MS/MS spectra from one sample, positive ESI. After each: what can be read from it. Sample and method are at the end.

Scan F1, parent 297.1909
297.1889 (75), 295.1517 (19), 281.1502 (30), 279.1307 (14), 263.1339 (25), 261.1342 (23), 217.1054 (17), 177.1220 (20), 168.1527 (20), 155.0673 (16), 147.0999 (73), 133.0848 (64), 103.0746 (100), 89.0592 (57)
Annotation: C13H29O7+; most likely C13H28O7 as [M+H]+. No structure assigned. RT = 2.5 min

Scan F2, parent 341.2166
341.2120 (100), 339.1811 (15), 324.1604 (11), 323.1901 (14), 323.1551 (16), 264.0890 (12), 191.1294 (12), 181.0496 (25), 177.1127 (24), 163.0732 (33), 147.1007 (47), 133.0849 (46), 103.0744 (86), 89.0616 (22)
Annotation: No confident match or formula. RT = 2.7 min

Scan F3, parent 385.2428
385.2427 (100, precursor), 383.2075 (24), 383.1638 (8), 367.2667 (6), 367.2052 (7), 297.1860 (8), 221.1363 (8), 177.1135 (27), 147.1015 (30, C7H15O3+), 134.0891 (10), 133.0858 (60, C6H13O3+), 104.0807 (11), 103.0746 (71, C5H11O2+), 89.0601 (12, C4H9O2+)
Annotation: C17H37O9+; most likely C17H36O9 as [M+H]+. No structure assigned. Confidence 0.82. RT = 2.8 min.
Chance of each structure for C17H36O9 [M+H]+: COCCOCCOCCOCCOCCOCCOCCOCCO (0.48); something else (0.52)

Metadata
Study organism: Homo sapiens
Acquired on: maXis
Study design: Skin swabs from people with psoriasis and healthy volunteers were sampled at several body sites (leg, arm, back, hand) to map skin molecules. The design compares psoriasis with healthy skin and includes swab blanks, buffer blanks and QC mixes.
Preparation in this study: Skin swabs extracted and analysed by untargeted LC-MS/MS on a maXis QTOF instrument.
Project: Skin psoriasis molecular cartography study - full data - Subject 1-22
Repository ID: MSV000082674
